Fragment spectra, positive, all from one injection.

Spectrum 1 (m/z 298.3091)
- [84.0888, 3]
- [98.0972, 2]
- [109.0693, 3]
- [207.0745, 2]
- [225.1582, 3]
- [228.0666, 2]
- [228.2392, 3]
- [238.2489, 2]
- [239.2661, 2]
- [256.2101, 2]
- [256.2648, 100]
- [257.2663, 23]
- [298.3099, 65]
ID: Best ion formula, uncertain: C19H40NO+. Elutes at 475 s.

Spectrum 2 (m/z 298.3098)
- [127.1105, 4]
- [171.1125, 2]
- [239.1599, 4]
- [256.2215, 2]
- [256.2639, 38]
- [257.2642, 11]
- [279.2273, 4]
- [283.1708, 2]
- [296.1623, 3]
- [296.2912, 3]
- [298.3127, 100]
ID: Ranked ion formulas (unconfirmed): C19H40NO+ (26% of fragment height). Elutes at 477 s.

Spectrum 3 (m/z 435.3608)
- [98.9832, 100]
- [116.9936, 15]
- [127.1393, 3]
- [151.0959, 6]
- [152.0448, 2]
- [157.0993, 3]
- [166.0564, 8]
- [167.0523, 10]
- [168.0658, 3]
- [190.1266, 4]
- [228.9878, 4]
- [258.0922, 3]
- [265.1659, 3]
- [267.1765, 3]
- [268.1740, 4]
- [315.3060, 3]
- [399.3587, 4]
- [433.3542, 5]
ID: Tentatively Tris(2-ethylhexyl)phosphate, CCCCC(CC)COP(=O)(OCC(CC)CCCC)OCC(CC)CCCC (C24H51O4P, [M+H]+). Likely class: Organic phosphoric acids and derivatives. Elutes at 480 s.
Peak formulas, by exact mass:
  98.9832 H4O4P+
Chance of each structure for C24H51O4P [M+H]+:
  Tris(2-ethylhexyl)phosphate, CCCCC(CC)COP(=O)(OCC(CC)CCCC)OCC(CC)CCCC: 65%
  dodecyl dihexyl phosphate, CCCCCCCCCCCCOP(=O)(OCCCCCC)OCCCCCC: 5%
  not listed: 30%

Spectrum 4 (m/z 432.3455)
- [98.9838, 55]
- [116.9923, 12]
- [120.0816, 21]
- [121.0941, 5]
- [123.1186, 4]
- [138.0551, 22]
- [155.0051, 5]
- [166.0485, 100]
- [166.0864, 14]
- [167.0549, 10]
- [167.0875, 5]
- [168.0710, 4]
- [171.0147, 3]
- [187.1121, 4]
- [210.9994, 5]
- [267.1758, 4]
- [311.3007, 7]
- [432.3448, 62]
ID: Ion C27H46NO3+, likely [M+H]+ of C27H45NO3; structure open. This scan alone may not settle the call. Elutes at 480 s.
Peak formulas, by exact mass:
  138.0551 C7H8NO2+
  166.0485 C8H8NO3+
  166.0864 C9H12NO2+
  432.3448 precursor
Chance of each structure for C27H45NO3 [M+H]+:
  Cc1cc(O)c(N=O)c2c1OC(C)(CCCC(C)CCCC(C)CCCC(C)C)CC2: 9%
  N-Stearoyl phenylalanine, CCCCCCCCCCCCCCCCCC(=O)NC(Cc1ccccc1)C(=O)O: 3%
  not listed: 88%

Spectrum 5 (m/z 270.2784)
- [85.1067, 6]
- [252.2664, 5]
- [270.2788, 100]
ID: Best ion formula, uncertain: C17H36NO+. This scan alone may not settle the call. Elutes at 481 s.

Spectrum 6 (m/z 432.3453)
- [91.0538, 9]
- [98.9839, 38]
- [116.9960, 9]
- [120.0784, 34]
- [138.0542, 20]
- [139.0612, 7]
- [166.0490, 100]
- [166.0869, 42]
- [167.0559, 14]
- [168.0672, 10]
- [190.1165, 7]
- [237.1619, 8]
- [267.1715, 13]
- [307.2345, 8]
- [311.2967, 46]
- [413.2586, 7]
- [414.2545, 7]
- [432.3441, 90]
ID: Ion formula C27H46NO3+; adduct and structure open. This scan alone may not settle the call. Elutes at 482 s.

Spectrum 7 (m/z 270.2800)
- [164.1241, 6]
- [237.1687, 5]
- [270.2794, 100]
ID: Ion formula C17H36NO+; adduct and structure open. This scan alone may not settle the call. Elutes at 483 s.

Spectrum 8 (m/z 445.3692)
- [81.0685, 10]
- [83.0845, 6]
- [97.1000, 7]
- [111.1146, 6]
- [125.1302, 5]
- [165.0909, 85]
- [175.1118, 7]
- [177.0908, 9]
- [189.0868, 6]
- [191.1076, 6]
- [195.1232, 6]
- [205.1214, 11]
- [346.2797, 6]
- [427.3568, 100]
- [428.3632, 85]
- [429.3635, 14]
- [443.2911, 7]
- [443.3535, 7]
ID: Ion C29H49O3+, likely [M+H]+ of C29H48O3; structure open. Likely class: Prenol lipids. Elutes at 484 s.
Peak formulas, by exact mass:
  83.0845 C6H11+
  97.1000 C7H13+
  165.0909 C10H13O2+
  175.1118 C12H15O+
  177.0908 C11H13O2+
  205.1214 C13H17O2+
  427.3568 C29H47O2+ (loss of H2O)
  428.3632 C29H48O2+•
Chance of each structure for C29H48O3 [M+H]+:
  Cc1c(C)c2c(c(C)c1O)CC(=O)C(C)(CCCC(C)CCCC(C)CCCC(C)C)O2: 4%
  Cc1c(C)c2c(c(C)c1O)CCC(C)(CCCC(C)CCCC(C)CCCC(C)C=O)O2 (in silico): 3%
  Cc1c(C)c2c(c(C)c1O)CCC(C)(CCCC(C)CCCC(C)CCCC1(C)CO1)O2 (in silico): 3%
  not listed: 90%

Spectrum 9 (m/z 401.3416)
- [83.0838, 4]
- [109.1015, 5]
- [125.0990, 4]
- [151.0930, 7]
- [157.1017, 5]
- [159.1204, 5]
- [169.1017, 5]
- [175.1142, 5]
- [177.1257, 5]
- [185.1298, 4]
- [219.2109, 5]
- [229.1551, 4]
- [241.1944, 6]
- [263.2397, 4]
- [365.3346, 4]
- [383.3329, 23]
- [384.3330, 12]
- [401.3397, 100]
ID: Best ion formula, uncertain: C27H45O2+. Elutes at 485 s.

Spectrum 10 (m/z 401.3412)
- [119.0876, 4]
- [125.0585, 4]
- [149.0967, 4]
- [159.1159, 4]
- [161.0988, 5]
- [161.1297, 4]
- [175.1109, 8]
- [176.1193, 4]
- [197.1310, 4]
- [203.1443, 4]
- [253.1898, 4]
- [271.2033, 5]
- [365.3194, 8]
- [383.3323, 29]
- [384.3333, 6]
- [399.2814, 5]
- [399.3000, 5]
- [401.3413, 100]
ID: Ion formula C27H45O2+; adduct and structure open. Elutes at 486 s.

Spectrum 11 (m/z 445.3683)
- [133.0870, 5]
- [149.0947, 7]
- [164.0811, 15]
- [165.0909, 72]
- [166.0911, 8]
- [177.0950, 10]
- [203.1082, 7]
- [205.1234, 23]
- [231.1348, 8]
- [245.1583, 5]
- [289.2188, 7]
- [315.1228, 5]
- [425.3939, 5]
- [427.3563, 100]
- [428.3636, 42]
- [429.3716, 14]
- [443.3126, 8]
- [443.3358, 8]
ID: Ion C29H49O3+, likely [M+H]+ of C29H48O3; structure open. This scan alone may not settle the call. Elutes at 486 s.
Peak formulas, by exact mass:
  165.0909 C10H13O2+
  427.3563 C29H47O2+ (loss of H2O)
  428.3636 C29H48O2+•

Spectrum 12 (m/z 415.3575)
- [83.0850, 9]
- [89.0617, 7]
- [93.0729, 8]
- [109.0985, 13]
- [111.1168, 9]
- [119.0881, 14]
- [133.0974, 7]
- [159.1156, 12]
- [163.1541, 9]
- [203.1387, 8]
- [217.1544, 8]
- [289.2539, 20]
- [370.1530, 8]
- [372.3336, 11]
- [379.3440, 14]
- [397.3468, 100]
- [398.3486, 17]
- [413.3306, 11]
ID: Best ion formula, uncertain: C28H47O2+. Elutes at 486 s.
Peak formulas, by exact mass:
  83.0850 C6H11+
  111.1168 C8H15+
  159.1156 C12H15+
  397.3468 C28H45O+ (loss of H2O)
Chance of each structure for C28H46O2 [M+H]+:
  zymosterol intermediate 1a, CC(C)=CCCC(C)C1CCC2C3=C(CCC21C)C1(C)CCC(O)C(CO)C1CC3: 14%
  4alpha-formyl-5alpha-cholest-7-en-3beta-ol, CC(C)CCCC(C)C1CCC2C3=CCC4C(C=O)C(O)CCC4(C)C3CCC21C: 13%
  Stenocereol, CC(C)=CCCC(C)C1CCC2(C)C3=C(CCC12C)C1(C)CCC(O)CC1C(O)C3: 4%
  not listed: 69%

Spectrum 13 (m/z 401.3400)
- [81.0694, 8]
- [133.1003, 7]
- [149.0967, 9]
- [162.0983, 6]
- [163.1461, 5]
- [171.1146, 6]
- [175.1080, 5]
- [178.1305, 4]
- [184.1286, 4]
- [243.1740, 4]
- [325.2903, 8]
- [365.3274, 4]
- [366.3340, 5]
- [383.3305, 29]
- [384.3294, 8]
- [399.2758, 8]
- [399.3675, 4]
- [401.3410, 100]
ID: Best ion formula, uncertain: C27H45O2+. Elutes at 487 s.

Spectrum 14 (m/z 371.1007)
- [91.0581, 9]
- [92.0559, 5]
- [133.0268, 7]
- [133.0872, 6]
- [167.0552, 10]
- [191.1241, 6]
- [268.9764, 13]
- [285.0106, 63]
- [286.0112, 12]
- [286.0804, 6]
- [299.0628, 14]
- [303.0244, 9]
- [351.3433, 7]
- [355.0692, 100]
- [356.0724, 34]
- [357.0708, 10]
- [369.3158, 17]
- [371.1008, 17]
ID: Likely siloxane background ion. Elutes at 488 s.

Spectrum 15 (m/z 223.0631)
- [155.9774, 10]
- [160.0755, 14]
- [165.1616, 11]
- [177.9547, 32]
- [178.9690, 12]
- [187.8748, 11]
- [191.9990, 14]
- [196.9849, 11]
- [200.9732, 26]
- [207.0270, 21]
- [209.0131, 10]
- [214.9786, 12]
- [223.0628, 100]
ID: Likely siloxane background ion. This scan alone may not settle the call. Elutes at 488 s.

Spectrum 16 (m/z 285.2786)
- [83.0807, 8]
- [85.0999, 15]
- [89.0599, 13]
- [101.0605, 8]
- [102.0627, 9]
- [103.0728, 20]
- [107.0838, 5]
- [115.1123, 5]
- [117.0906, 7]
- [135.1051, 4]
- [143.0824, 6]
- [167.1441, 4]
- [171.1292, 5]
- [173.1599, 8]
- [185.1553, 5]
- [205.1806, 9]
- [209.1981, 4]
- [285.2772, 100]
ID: Ion formula C18H37O2+; adduct and structure open. Elutes at 489 s.

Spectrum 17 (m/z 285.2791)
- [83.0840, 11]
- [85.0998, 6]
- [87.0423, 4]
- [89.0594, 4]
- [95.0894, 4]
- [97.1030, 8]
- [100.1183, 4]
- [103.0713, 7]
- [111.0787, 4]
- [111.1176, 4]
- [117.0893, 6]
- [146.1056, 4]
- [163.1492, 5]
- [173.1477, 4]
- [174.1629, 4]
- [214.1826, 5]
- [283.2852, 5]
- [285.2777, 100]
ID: Best ion formula, uncertain: C18H37O2+. Elutes at 491 s.

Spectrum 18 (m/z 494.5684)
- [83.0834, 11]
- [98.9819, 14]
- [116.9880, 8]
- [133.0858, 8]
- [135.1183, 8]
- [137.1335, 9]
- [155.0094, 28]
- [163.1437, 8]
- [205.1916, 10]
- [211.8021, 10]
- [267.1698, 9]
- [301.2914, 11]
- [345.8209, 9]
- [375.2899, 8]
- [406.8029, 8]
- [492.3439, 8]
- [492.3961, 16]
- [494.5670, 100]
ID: Small ions: 163.1437 C7H19N2O2+, 133.0858 C6H13O3+. Commonly read as 133.0858 (polyethylene glycol unit), though other structures fit. Elutes at 493 s.

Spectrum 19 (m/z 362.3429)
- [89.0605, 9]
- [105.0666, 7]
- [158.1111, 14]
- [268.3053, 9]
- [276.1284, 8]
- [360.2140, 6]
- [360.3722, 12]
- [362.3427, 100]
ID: Best ion formula, uncertain: C24H44NO+. This scan alone may not settle the call. Elutes at 495 s.

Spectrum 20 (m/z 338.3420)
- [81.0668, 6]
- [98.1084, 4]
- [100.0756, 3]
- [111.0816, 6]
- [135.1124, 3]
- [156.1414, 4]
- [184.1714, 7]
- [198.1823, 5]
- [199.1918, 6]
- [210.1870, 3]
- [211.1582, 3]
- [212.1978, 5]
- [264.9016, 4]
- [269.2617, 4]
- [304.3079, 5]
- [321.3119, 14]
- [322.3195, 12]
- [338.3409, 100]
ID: Best ion formula, uncertain: C22H44NO+. Elutes at 501 s.

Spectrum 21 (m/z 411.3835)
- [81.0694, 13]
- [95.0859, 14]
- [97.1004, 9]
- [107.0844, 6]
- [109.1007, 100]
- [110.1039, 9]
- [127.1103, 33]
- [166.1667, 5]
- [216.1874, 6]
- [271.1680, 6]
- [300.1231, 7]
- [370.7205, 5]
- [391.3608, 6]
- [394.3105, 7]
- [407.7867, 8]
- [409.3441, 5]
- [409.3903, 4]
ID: Ion C26H51O3+, likely [M+H]+ of C26H50O3; structure open. Elutes at 501 s.
Peak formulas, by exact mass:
  81.0694 C6H9+
  95.0859 C7H11+
  97.1004 C7H13+
  107.0844 C8H11+
  109.1007 C8H13+
Chance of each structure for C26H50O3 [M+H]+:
  4-(oxolan-2-yl)butan-2-yl octadecanoate, CCCCCCCCCCCCCCCCCC(=O)OC(C)CCC1CCCO1: 16%
  octyl (Z,12R)-12-hydroxyoctadec-9-enoate, CCCCCCCCOC(=O)CCCCCCCC=CCC(O)CCCCCC: 6%
  not listed: 78%

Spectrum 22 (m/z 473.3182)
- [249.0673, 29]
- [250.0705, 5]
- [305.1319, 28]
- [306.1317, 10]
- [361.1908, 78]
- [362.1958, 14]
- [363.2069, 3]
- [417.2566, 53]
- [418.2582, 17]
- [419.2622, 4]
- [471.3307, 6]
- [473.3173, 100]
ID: Ion formula C29H46O3P+; adduct and structure open. This scan alone may not settle the call. Elutes at 502 s.

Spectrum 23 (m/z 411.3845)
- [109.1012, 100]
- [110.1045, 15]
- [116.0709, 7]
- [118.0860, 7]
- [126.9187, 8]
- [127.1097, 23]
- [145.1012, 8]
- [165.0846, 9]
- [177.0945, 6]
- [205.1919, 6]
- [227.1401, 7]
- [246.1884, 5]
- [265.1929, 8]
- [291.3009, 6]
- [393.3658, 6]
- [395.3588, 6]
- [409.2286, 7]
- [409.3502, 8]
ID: Ion formula C26H51O3+; adduct and structure open. This scan alone may not settle the call. Elutes at 504 s.
Peak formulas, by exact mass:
  109.1012 C8H13+
  145.1012 C11H13+

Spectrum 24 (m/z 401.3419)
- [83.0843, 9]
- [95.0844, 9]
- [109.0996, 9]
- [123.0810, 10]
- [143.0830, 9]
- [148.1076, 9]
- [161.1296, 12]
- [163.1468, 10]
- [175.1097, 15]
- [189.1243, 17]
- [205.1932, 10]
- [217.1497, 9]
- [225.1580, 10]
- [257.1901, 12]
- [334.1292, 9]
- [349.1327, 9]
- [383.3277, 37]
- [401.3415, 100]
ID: Best ion formula, uncertain: C27H45O2+. Elutes at 504 s.

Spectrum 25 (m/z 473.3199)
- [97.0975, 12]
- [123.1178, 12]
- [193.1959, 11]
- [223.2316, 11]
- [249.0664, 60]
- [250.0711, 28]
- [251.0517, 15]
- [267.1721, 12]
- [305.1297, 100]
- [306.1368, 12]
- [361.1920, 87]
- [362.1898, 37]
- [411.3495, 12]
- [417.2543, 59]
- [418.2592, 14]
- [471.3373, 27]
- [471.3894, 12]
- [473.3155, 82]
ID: Best ion formula, uncertain: C29H46O3P+. This scan alone may not settle the call. Elutes at 504 s.
Peak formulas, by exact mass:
  249.0664 C13H14O3P+
  305.1297 C17H22O3P+ (loss of C12H24)
  306.1368 C17H23O3P+•
  361.1920 C21H30O3P+ (loss of C8H16)
  417.2543 C25H38O3P+ (loss of C4H8)
  473.3155 precursor
Chance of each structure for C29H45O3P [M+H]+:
  bis(2,4-ditert-butylphenyl) methyl phosphite, COP(Oc1ccc(C(C)(C)C)cc1C(C)(C)C)Oc1ccc(C(C)(C)C)cc1C(C)(C)C: 18%
  CC(C)(C)c1ccc(OP(C)(=O)Oc2ccc(C(C)(C)C)cc2C(C)(C)C)c(C(C)(C)C)c1: 6%
  Cc1cc(C(C)(C)C)c(OP(O)Oc2ccc(C(C)(C)C)cc2C(C)(C)C)c(C(C)(C)C)c1: 3%
  not listed: 73%

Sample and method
Source: Homo sapiens
MS platform: maXis impact HD
Preparation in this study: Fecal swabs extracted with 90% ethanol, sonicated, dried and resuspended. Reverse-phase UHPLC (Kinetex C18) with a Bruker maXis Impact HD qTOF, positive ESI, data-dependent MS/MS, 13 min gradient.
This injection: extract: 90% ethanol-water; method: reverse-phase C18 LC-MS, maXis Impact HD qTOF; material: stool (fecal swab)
Project: American Gut Phase 1 - Metabolomics
